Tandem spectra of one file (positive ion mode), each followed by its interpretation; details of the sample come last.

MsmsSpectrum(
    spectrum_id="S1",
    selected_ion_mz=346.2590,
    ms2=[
    (55.055,26,"C4H7+"),
    (67.055,75,"C5H7+"),
    (69.071,22,"C5H9+"),
    (79.055,23,"C6H7+"),
    (81.071,39,"C6H9+"),
    (93.071,22,"C7H9+"),
    (95.086,31,"C7H11+"),
    (107.086,35,"C8H11+"),
    (109.102,59,"C8H13+"),
    (155.106,29,"C9H15O2+"),
    (173.117,100,"C9H17O3+"),
    (275.201,32,"C18H27O2+ loss of H9NO3"),
    (286.080,30),
    (314.074,31)
]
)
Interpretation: Ion C18H36NO5+, likely [M+NH4]+ of C18H32O5; structure open. Class: Fatty Acyls. Estimated probability 0.83. CE 27.5.

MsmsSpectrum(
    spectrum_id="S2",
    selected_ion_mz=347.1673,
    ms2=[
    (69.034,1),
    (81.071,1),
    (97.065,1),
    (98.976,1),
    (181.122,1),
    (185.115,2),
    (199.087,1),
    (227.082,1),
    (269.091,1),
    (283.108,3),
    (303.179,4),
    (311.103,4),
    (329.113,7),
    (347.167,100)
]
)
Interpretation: Mass differences fit C6H10O5 to 185.115. Low-mass fragments fit 97.065 C6H9O+. CE 27.5.

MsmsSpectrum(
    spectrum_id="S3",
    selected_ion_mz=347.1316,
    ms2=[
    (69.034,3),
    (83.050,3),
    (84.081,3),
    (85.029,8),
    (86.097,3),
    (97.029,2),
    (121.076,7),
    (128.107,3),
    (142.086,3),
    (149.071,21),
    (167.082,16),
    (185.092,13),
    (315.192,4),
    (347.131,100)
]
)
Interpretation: Low-mass fragments fit 167.082 C8H11N2O2+, 142.086 C7H12NO2+, 128.107 C7H14NO+, 121.076 C7H9N2+, 97.029 C5H5O2+, 84.081 C5H10N+. CE 27.5.

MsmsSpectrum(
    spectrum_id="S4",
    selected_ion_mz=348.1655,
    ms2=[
    (69.034,6,"C4H5O+"),
    (83.050,6,"C5H7O+"),
    (85.029,25,"C4H5O2+"),
    (91.055,15,"C7H7+"),
    (97.029,10,"C5H5O2+"),
    (119.050,15,"C8H7O+"),
    (123.081,5,"C8H11O+"),
    (142.086,7),
    (143.090,6),
    (151.076,100,"C9H11O2+"),
    (168.102,11,"C9H14NO2+"),
    (169.086,5,"C9H13O3+"),
    (186.113,13,"C9H16NO3+"),
    (316.195,10)
]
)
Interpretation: Tentatively COc1cc(CCO)ccc1OC1OC(CO)C(O)C(O)C1O or a related isomer (C15H22O8, [M+NH4]+). Estimated probability 0.55. CE 27.5.
Structure candidates for C15H22O8 [M+NH4]+, most likely first: COc1cc(CCO)ccc1OC1OC(CO)C(O)C(O)C1O, p=7%; COc1cc(C(C)O)ccc1OC1OC(CO)C(O)C(O)C1O, p=6%; COc1cc(CCOC2OC(CO)C(O)C(O)C2O)ccc1O, p=3%; none of these, p=84%

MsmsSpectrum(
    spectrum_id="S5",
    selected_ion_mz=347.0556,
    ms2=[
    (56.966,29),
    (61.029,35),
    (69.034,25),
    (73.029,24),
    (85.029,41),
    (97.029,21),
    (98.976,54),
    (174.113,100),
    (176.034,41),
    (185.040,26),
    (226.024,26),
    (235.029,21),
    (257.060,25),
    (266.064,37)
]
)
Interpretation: Low-mass fragments fit 97.029 C5H5O2+. CE 27.5.

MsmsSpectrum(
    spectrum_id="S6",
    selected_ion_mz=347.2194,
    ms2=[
    (56.965,1),
    (79.055,1,"C6H7+"),
    (81.070,1,"C6H9+"),
    (91.055,1,"C7H7+"),
    (93.070,1,"C7H9+"),
    (95.086,1,"C7H11+"),
    (139.039,3,"C7H7O3+"),
    (165.019,2),
    (183.029,1),
    (223.060,1),
    (261.147,5,"C14H22NaO3+ loss of C5H10O"),
    (265.087,2),
    (289.144,2),
    (347.220,100,"precursor")
]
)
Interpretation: Ion formula probably C19H32NaO4+. Estimated probability 0.68. CE 27.5.

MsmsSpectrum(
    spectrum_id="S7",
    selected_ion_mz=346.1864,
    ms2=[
    (55.055,6,"C4H7+"),
    (60.045,8),
    (69.034,7,"C4H5O+"),
    (72.082,9),
    (85.029,29,"C4H5O2+"),
    (86.097,6),
    (97.029,9,"C5H5O2+"),
    (98.976,4),
    (107.050,100,"C7H7O+"),
    (124.076,10),
    (127.039,5,"C6H7O3+"),
    (145.049,5,"C6H9O4+"),
    (149.060,4,"C9H9O2+"),
    (149.096,30,"C10H13O+")
]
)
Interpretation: Tentatively Rhododendrin, CC(CCc1ccc(O)cc1)OC1OC(CO)C(O)C(O)C1O or a related isomer (C16H24O7, [M+NH4]+). Class: Fatty Acyls. Estimated probability 0.66. CE 27.5.
Structure candidates for C16H24O7 [M+NH4]+, most likely first: Rhododendrin, CC(CCc1ccc(O)cc1)OC1OC(CO)C(O)C(O)C1O, p=66%; CC(O)CCc1ccc(OC2OC(CO)C(O)C(O)C2O)cc1, p=6%; none of these, p=28%

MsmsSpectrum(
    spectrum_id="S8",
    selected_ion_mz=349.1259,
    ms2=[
    (67.055,1,"C5H7+"),
    (71.050,1,"C4H7O+"),
    (76.030,1,"C6H4+•"),
    (79.055,1,"C6H7+"),
    (105.070,1,"C8H9+"),
    (136.061,2),
    (185.042,2,"C6H10NaO5+"),
    (191.071,1,"C11H11O3+"),
    (308.086,1),
    (349.126,100,"precursor")
]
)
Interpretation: Ion formula probably C16H22NaO7+. Estimated probability 0.51. CE 27.5.

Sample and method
Species named by the depositors: Amorpha fruticosa
Instrument: Q Exactive
Study: Reference metabolome of Amorpha fruticosa, several tissues, redundant spectra removed
